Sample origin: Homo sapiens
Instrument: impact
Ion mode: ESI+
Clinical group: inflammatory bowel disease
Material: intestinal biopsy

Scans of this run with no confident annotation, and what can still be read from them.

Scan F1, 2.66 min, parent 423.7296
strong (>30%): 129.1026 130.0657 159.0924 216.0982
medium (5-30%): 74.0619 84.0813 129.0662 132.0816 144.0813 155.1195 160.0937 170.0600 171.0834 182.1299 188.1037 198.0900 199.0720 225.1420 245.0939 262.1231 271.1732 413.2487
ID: Small ions: 159.0924 C10H11N2+, 132.0816 C9H10N+, 130.0657 C9H8N+, 129.1026 C6H13N2O+, 129.0662 C5H9N2O2+, 84.0813 C5H10N+. Possible markers: 159.0924 (tryptophan immonium), 130.0657 (indole methylene), 84.0813 (lysine or pipecolate immonium).

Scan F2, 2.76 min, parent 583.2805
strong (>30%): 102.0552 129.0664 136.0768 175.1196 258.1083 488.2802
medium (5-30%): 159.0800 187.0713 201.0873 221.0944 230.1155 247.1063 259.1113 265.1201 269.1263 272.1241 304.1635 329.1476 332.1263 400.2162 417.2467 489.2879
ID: Small ions: 136.0768 C8H10NO+, 129.0664 C5H9N2O2+, 102.0552 C4H8NO2+. Possible markers: 136.0768 (tyrosine immonium).

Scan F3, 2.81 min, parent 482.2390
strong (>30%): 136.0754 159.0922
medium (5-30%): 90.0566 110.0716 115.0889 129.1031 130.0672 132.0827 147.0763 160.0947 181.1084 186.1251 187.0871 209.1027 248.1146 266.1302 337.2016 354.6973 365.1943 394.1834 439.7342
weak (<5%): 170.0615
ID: Small ions: 159.0922 C10H11N2+, 147.0763 C5H11N2O3+, 129.1031 C6H13N2O+, 110.0716 C5H8N3+. Possible markers: 159.0922 (tryptophan immonium), 110.0716 (histidine immonium).

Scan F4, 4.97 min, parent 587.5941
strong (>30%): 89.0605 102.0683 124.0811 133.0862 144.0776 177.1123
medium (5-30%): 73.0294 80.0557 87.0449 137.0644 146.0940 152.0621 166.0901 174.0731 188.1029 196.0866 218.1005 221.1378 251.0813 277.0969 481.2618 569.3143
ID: Small ions: 89.0605 C4H9O2+, 87.0449 C4H7O2+. Possible markers: 89.0605 (polyethylene glycol unit).

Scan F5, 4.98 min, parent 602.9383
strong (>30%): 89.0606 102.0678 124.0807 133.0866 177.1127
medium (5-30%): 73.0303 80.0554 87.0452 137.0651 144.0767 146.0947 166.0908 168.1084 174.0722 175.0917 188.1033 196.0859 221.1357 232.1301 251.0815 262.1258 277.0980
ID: Small ions: 89.0606 C4H9O2+. Possible markers: 89.0606 (polyethylene glycol unit).

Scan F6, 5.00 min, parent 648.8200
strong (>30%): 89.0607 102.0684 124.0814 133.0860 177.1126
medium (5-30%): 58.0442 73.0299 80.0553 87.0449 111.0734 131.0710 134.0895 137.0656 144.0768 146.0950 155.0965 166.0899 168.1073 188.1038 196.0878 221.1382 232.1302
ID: Small ions: 87.0449 C4H7O2+.

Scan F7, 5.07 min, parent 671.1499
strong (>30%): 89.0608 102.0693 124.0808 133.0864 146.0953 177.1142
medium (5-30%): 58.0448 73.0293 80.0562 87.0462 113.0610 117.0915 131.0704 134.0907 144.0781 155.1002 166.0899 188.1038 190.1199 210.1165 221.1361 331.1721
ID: Small ions: 117.0915 C6H13O2+, 73.0293 C3H5O2+.

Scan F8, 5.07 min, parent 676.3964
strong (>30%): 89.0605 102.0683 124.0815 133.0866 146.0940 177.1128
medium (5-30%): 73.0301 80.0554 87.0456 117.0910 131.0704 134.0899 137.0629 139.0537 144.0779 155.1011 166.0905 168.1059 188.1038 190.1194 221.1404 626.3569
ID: Small ions: 89.0605 C4H9O2+. Possible markers: 89.0605 (polyethylene glycol unit).

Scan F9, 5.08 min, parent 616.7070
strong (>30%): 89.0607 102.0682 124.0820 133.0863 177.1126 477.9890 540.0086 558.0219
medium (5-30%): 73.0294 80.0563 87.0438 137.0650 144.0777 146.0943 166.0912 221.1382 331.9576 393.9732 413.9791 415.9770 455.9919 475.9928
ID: Small ions: 87.0438 C4H7O2+.

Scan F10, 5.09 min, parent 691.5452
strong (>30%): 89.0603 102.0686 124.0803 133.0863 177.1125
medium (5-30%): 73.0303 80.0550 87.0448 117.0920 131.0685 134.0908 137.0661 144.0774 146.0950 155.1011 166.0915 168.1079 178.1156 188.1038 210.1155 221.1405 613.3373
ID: Small ions: 117.0920 C6H13O2+, 89.0603 C4H9O2+, 87.0448 C4H7O2+. Possible markers: 89.0603 (polyethylene glycol unit).

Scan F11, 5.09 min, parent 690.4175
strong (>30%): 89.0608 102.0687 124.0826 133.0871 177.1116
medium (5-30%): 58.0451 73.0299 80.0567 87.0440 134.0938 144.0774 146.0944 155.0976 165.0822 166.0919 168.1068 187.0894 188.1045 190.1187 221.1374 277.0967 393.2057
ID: Small ions: 87.0440 C4H7O2+.
